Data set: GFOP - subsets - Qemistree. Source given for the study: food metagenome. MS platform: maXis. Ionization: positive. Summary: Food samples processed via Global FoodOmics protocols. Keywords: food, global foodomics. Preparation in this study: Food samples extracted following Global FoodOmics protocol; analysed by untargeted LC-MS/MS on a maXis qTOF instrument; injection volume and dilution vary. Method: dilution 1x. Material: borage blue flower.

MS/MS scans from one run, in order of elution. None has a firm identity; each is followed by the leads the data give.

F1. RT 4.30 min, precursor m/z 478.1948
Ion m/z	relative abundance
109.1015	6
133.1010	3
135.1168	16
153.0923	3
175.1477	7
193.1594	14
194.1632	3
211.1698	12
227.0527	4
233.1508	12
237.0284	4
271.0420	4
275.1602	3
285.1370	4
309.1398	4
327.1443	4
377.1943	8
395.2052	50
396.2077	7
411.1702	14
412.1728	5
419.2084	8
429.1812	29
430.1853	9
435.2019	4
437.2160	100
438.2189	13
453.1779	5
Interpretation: By mass alone: 135.1168 C10H15+, 109.1015 C8H13+. No formula scored well. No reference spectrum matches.

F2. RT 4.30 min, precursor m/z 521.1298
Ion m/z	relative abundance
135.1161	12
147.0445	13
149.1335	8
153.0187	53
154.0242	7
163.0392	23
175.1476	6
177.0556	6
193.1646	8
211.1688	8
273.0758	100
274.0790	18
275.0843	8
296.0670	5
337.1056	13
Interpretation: [M+H]+ of C24H24O13; a weak lead is O=C(O)CC(=O)OCC1OC(Oc2cc(O)c3c(c2)OC(c2ccc(O)cc2)CC3=O)C(O)C(O)C1O or something close to it. Likely class: Flavonoids. (p = 0.56).
Peak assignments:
273.0758 C15H13O5+
177.0556 C10H9O3+
163.0392 C9H7O3+
153.0187 C7H5O4+
149.1335 C11H17+
147.0445 C9H7O2+
Ranked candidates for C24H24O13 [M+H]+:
O=C(O)CC(=O)OCC1OC(Oc2cc(O)c3c(c2)OC(c2ccc(O)cc2)CC3=O)C(O)C(O)C1O (0.56)
O=C(O)CC(=O)OCC1OC(OC2=C(c3ccc(O)cc3)OC3C=C(O)C=C(O)C3=C2)C(O)C(O)C1O (0.06)
not listed (0.38)

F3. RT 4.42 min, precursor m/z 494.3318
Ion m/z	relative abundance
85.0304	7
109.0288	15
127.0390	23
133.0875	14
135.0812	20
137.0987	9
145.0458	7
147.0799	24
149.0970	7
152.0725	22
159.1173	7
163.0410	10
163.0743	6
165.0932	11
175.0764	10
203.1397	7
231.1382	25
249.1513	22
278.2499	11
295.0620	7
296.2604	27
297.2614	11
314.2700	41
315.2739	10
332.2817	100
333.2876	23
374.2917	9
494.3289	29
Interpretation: Precursor loses C6H12O6 to 314.2700. By mass alone: 159.1173 C12H15+, 149.0970 C10H13O+, 135.0812 C9H11O+, 109.0288 C6H5O2+. No formula scored well. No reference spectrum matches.

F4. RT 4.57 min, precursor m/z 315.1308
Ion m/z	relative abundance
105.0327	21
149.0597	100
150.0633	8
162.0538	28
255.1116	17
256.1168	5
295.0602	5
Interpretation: Candidate ion formulas, none certain: C12H19N4O6+ 0.47. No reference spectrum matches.

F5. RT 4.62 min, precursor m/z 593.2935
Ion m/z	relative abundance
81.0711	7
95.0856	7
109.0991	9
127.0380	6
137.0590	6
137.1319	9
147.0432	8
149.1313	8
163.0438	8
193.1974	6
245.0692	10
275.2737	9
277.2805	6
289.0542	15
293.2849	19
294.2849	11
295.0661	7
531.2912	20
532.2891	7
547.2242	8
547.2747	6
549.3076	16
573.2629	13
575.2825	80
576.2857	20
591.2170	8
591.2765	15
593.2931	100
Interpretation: Precursor loses H2O to 575.2825. By mass alone: 95.0856 C7H11+. No formula scored well. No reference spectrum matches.

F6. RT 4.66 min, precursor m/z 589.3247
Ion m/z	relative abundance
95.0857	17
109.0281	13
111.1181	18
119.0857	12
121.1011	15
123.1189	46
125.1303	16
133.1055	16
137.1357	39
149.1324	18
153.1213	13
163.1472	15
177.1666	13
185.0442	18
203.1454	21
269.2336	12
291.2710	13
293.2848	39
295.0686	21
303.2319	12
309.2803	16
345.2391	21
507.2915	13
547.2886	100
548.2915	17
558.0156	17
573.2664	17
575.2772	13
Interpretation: By mass alone: 149.1324 C11H17+, 121.1011 C9H13+, 119.0857 C9H11+, 95.0857 C7H11+. No formula scored well. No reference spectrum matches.

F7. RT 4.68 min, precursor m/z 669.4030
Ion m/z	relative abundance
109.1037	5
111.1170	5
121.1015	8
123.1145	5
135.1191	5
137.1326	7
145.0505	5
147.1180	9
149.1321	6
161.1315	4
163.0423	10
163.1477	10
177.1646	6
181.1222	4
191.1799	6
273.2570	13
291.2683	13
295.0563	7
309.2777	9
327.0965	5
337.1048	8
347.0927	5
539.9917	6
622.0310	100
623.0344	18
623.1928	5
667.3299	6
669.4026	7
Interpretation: By mass alone: 147.1180 C11H15+, 137.1326 C10H17+, 121.1015 C9H13+, 111.1170 C8H15+. No formula scored well. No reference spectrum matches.

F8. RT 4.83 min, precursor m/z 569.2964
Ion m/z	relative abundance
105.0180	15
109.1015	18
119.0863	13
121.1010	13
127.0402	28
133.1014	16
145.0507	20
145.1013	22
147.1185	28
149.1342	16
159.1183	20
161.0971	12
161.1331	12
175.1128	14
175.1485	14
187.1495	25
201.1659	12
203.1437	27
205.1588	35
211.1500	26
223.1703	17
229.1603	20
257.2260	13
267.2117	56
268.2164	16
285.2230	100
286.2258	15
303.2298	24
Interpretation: Ion formula probably C29H45O11+. (p = 0.85).
Peak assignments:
285.2230 C20H29O+
267.2117 C20H27+
229.1603 C16H21O+
223.1703 C14H23O2+
211.1500 C16H19+
205.1588 C14H21O+
203.1437 C14H19O+
187.1495 C14H19+
175.1485 C13H19+
175.1128 C12H15O+
161.1331 C12H17+
161.0971 C11H13O+
159.1183 C12H15+
145.1013 C11H13+
145.0507 C6H9O4+
133.1014 C10H13+
127.0402 C6H7O3+
121.1010 C9H13+
119.0863 C9H11+
109.1015 C8H13+
105.0180 C3H5O4+

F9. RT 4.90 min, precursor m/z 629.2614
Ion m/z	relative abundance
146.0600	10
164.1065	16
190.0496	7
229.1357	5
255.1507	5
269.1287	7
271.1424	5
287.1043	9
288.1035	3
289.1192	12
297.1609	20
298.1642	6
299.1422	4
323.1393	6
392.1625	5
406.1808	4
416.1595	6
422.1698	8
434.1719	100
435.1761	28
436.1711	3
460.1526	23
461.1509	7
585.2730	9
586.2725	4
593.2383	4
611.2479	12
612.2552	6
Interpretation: Likely formula C34H36N4O8 ([M+H]+, ion C34H37N4O8+). (p = 0.84).
Peak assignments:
585.2730 C33H37N4O6+ (CO2 lost)
460.1526 C25H22N3O6+
434.1719 C24H24N3O5+
392.1625 C22H22N3O4+
323.1393 C19H19N2O3+
297.1609 C18H21N2O2+
289.1192 C15H17N2O4+
287.1043 C15H15N2O4+
269.1287 C16H17N2O2+
255.1507 C16H19N2O+
164.1065 C8H12N4+•
146.0600 C9H8NO+

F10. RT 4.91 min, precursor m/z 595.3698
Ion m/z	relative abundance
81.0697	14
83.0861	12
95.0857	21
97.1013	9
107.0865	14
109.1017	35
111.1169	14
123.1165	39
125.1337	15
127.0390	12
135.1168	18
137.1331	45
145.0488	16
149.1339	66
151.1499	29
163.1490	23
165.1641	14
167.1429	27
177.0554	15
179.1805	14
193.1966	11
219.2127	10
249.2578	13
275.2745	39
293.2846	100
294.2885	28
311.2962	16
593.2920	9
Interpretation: Ion formula probably C29H55O12+. (p = 0.50).
Peak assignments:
311.2962 C20H39O2+
293.2846 C20H37O+
275.2745 C20H35+
249.2578 C18H33+
193.1966 C14H25+
179.1805 C13H23+
177.0554 C10H9O3+
167.1429 C11H19O+
165.1641 C12H21+
163.1490 C12H19+
149.1339 C11H17+
137.1331 C10H17+
135.1168 C10H15+
127.0390 C6H7O3+
125.1337 C9H17+
123.1165 C9H15+
111.1169 C8H15+
109.1017 C8H13+
107.0865 C8H11+
97.1013 C7H13+
95.0857 C7H11+
83.0861 C6H11+
81.0697 C6H9+

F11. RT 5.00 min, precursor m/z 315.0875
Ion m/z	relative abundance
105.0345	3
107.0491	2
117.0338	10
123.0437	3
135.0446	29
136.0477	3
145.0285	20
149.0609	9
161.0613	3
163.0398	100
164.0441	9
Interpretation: Likely formula C17H14O6 ([M+H]+, ion C17H15O6+). (p = 0.82).
Peak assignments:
163.0398 C9H7O3+
149.0609 C9H9O2+
145.0285 C9H5O2+
135.0446 C8H7O2+
117.0338 C8H5O+
Ranked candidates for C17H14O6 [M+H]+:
3,4-Dihydroxycinnamoyl-(Z)-2-(3,4-dihydroxyphenyl)ethenol, O=C(C=Cc1ccc(O)c(O)c1)OC=Cc1ccc(O)c(O)c1 (0.27)
O=C(C=Cc1ccc(O)c(O)c1)Cc1ccc(O)cc1C(=O)O (0.06)
O=C(C=Cc1ccc(O)c(O)c1)OC=Cc1cc(O)cc(O)c1 (0.04)
not listed (0.63)

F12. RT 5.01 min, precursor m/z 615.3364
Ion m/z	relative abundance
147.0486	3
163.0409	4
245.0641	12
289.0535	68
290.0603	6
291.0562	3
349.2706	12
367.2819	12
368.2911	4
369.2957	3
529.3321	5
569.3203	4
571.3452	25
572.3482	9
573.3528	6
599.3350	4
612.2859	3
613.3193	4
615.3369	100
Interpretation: Likely formula C29H52O12 ([M+Na]+, ion C29H52NaO12+). (p = 0.88).
Peak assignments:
615.3369 C29H52NaO12+ precursor
571.3452 C28H52NaO10+ (CO2 lost)
367.2819 C20H40NaO4+
289.0535 C9H14NaO9+
245.0641 C8H14NaO7+

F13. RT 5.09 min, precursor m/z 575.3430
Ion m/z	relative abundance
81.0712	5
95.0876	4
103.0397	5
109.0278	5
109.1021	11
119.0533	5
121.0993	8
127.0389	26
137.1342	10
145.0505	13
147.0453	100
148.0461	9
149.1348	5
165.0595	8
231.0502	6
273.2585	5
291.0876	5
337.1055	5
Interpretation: By mass alone: 109.1021 C8H13+, 103.0397 C4H7O3+. No formula scored well. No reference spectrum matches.

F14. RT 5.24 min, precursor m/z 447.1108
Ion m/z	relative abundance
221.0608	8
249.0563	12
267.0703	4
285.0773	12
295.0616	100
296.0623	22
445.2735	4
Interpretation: Candidate ion formulas, none certain: C25H19O8+ 0.16. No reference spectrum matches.

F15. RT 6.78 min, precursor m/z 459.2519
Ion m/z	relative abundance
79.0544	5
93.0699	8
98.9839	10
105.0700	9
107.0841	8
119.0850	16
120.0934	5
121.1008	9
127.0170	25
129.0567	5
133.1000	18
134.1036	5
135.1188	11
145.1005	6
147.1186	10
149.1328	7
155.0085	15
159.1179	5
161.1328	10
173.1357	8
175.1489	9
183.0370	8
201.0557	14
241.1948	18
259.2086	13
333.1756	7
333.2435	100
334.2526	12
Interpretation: By mass alone: 161.1328 C12H17+, 149.1328 C11H17+, 105.0700 C8H9+, 93.0699 C7H9+. No formula scored well. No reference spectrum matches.

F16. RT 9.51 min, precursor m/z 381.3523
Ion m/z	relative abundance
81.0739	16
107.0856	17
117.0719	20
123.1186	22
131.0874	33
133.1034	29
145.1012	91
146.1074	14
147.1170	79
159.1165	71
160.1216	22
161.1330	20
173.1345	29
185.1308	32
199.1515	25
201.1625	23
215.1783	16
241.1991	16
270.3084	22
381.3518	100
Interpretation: By mass alone: 161.1330 C12H17+, 147.1170 C11H15+, 145.1012 C11H13+, 107.0856 C8H11+. No formula scored well. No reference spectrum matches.

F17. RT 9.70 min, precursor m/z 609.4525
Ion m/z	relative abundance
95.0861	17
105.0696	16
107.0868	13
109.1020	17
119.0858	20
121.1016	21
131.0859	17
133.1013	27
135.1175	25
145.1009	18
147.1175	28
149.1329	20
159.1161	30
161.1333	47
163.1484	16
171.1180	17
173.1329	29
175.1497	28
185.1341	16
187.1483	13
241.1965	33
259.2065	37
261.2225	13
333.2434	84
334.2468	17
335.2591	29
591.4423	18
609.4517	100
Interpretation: Ion formula probably C39H61O5+.
Peak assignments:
609.4517 C39H61O5+ precursor
591.4423 C39H59O4+ (H2O lost)
335.2591 C21H35O3+
333.2434 C21H33O3+
261.2225 C18H29O+
259.2065 C18H27O+
241.1965 C18H25+
187.1483 C14H19+
185.1341 C14H17+
175.1497 C13H19+
173.1329 C13H17+
171.1180 C13H15+
163.1484 C12H19+
161.1333 C12H17+
149.1329 C11H17+
147.1175 C11H15+
145.1009 C11H13+
135.1175 C10H15+
133.1013 C10H13+
131.0859 C10H11+
121.1016 C9H13+
119.0858 C9H11+
109.1020 C8H13+
107.0868 C8H11+
105.0696 C8H9+
95.0861 C7H11+

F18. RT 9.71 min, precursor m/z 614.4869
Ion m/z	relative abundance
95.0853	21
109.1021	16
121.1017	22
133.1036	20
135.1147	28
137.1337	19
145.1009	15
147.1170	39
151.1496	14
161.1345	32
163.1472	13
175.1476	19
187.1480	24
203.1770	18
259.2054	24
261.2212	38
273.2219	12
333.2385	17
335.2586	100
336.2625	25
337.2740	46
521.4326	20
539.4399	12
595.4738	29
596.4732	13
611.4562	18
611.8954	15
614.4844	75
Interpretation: Ion formula probably C39H65O5+.

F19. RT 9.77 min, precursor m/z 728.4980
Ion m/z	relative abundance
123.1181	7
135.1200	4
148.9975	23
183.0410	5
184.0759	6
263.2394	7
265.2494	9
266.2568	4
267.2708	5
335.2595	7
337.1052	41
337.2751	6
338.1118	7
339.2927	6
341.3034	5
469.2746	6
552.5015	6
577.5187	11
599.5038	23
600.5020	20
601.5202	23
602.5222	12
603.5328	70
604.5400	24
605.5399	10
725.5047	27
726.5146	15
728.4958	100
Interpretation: No formula scored well. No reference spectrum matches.
